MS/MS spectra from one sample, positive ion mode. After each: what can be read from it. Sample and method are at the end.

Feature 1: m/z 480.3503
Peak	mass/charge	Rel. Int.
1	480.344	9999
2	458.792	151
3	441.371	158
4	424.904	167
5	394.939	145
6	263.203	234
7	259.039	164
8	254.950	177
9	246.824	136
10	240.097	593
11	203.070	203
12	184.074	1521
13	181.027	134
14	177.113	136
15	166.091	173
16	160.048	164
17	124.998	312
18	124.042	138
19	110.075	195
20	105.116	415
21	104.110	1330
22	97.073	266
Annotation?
Likely formula C24H50NO6P ([M+H]+, ion C24H51NO6P+). RT = 6.3 min

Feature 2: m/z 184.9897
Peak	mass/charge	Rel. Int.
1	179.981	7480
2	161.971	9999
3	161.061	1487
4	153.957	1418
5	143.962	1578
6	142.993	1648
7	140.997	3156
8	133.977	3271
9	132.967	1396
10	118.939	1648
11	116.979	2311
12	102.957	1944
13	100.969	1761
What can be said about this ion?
Likely inorganic or metal-containing ion. RT = 6.1 min

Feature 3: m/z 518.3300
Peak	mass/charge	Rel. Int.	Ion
1	518.323	9999	C24H50NNaO7P+ (precursor)
2	516.821	175
3	516.437	177
4	516.317	390
5	515.801	403
6	515.315	456
7	511.940	120
8	462.715	132
9	461.248	326
10	460.252	908
11	459.346	118
12	459.249	5483	C21H41NaO7P+ (loss of C3H9N)
13	458.276	120
14	359.669	145
15	313.274	428	C19H37O3+
16	181.022	110
17	147.009	166
18	146.979	173
19	105.106	140
20	105.081	158
21	104.108	2182	C5H14NO+
22	86.099	195
Annotation?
Likely the lipid LPC 16:0 (C24H50NO7P, [M+Na]+). A better scan would help confirm this. RT = 6.0 min

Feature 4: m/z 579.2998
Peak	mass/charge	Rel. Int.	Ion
1	543.391	344
2	512.712	496
3	502.778	353
4	501.120	487
5	500.789	506
6	415.179	525
7	385.352	1537
8	324.984	515
9	322.012	649
10	321.138	649	C17H21O6+
11	315.839	458
12	313.983	725
13	302.149	2634
14	301.925	324
15	301.141	9999	C16H22NaO4+
16	275.963	620
17	209.013	572
18	205.159	572
19	198.909	696
20	127.037	649	C4H8NaO3+
21	122.033	735
22	87.099	763
Best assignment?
Ion formula probably C32H44NaO8+. A better scan would help confirm this. RT = 6.1 min

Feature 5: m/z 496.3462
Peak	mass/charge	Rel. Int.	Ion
1	494.334	382
2	493.340	170
3	478.332	595	C24H49NO6P+ (loss of H2O)
4	459.936	191
5	454.805	279
6	444.726	207
7	436.142	194
8	416.755	189
9	411.786	181
10	371.415	194
11	359.706	199
12	355.255	210
13	348.929	196
14	317.236	165
15	275.802	165
16	258.108	308
17	185.077	305
18	184.073	9999	C5H15NO4P+
19	163.154	207
20	143.963	194
21	115.938	191
22	104.105	194
What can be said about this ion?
Composition C24H51NO7P+; not identified further. A better scan would help confirm this. RT = 5.9 min

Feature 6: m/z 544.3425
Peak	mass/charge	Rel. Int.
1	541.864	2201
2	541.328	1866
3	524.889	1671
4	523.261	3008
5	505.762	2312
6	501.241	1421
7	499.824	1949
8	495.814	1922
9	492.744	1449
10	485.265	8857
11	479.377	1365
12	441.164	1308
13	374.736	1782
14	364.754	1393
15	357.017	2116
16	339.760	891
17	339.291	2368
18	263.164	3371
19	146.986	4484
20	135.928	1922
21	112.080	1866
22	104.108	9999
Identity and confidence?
A weak lead: LPC 18:1, C26H52NO7P, [M+Na]+. RT = 6.2 min

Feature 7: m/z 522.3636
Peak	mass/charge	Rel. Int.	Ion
1	519.227	527
2	505.334	351
3	498.489	555
4	497.992	372
5	492.891	351
6	478.988	351
7	462.748	464
8	460.246	464
9	435.681	506
10	425.744	471
11	408.146	414
12	405.040	513
13	396.209	337
14	395.869	393
15	388.896	513
16	382.803	569
17	358.104	372
18	347.044	639
19	186.071	421
20	185.069	478
21	184.073	9999	C5H15NO4P+
22	135.930	309
What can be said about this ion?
Composition C26H53NO7P+; not identified further. Likely class: Glycerophospholipids. A better scan would help confirm this. RT = 6.1 min

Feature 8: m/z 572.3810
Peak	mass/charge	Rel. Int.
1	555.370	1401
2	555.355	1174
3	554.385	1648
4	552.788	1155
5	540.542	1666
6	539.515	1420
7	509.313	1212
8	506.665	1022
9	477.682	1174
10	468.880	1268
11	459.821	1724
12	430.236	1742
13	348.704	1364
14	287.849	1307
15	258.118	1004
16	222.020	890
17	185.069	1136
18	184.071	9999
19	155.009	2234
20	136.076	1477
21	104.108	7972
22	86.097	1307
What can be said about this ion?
Composition C30H55NO7P+; not identified further. A better scan would help confirm this. RT = 6.2 min

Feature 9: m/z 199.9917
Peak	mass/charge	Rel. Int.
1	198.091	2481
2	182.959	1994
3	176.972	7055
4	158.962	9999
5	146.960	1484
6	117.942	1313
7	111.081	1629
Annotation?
Likely inorganic or metal-containing ion. RT = 5.6 min

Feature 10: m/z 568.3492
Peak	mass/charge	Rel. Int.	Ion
1	551.318	938	C30H48O7P+ (loss of NH3)
2	550.321	716
3	536.992	1054
4	507.248	1032
5	480.744	790
6	471.918	716
7	444.709	811
8	410.158	716
9	399.018	1032
10	386.759	1117
11	386.271	1211
12	384.736	874
13	378.954	990
14	321.927	758
15	298.889	748
16	185.084	1486
17	184.074	9999	C5H15NO4P+
18	140.997	1001	C2H6O5P+
19	126.000	1211
20	104.107	3382	C5H14NO+
21	101.062	822
22	91.060	853
Best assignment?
Likely the lipid LPC 22:6 (C30H50NO7P, [M+H]+). A better scan would help confirm this. RT = 5.7 min

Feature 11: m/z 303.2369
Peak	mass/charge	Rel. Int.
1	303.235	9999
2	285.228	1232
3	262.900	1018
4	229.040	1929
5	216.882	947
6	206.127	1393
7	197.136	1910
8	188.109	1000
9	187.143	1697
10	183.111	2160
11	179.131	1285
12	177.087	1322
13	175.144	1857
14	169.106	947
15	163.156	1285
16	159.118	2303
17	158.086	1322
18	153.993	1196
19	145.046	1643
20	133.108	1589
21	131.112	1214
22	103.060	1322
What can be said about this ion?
Ion formula probably C20H31O2+. A better scan would help confirm this. Much of the strong signal is not assigned to this ion. RT = 6.0 min

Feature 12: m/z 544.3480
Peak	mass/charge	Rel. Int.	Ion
1	544.342	7660	C28H51NO7P+ (precursor)
2	526.315	701
3	518.726	914
4	510.710	550
5	501.798	663
6	498.750	1026
7	498.493	826
8	485.224	939
9	481.727	801
10	462.758	601
11	444.759	814
12	422.879	538
13	363.785	1051
14	334.921	763
15	331.926	951
16	285.123	801
17	268.103	814
18	227.907	651
19	184.073	9999	C5H15NO4P+
20	151.113	1139	C10H15O+
21	132.967	1164
22	125.002	989	C2H6O4P+
Best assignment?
Likely the lipid LPC 20:4 (C28H50NO7P, [M+H]+). A better scan would help confirm this. RT = 5.7 min

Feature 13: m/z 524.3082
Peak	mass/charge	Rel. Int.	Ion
1	522.355	4362
2	504.337	284
3	499.409	117
4	497.225	104
5	496.691	106
6	496.347	175
7	493.197	101
8	490.138	146
9	478.336	183
10	413.826	122
11	394.673	106
12	322.102	113
13	258.102	111
14	247.054	183
15	245.074	155
16	186.082	283
17	185.078	580
18	184.119	122
19	184.074	9999	C5H15NO4P+
20	165.053	104
21	124.999	155
What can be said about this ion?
Likely formula C24H46NO9P ([M+H]+, ion C24H47NO9P+). A better scan would help confirm this. RT = 6.0 min

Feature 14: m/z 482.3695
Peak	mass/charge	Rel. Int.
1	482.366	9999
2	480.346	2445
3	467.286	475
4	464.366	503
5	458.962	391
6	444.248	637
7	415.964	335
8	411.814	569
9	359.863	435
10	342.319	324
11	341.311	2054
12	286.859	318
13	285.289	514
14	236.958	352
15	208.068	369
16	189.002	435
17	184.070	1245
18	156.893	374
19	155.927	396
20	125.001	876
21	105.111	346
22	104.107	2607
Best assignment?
Composition C24H53NO6P+; not identified further. A better scan would help confirm this. RT = 6.3 min

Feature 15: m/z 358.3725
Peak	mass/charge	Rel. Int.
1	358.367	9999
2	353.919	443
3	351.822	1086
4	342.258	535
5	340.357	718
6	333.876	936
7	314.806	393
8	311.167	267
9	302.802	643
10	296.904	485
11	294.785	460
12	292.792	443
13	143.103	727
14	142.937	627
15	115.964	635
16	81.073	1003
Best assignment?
Ion formula probably C22H48NO2+. A better scan would help confirm this. RT = 6.0 min

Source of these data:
Sample origin: Homo sapiens
Mass spectrometer: maXis
Preparation in this study: Extraction followed a lab SOP for saliva extraction; LC-MS/MS on a maXis instrument.
Study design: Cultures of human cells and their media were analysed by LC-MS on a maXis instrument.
Material: cell culture
Method: maXis
Study: Human cell cultures
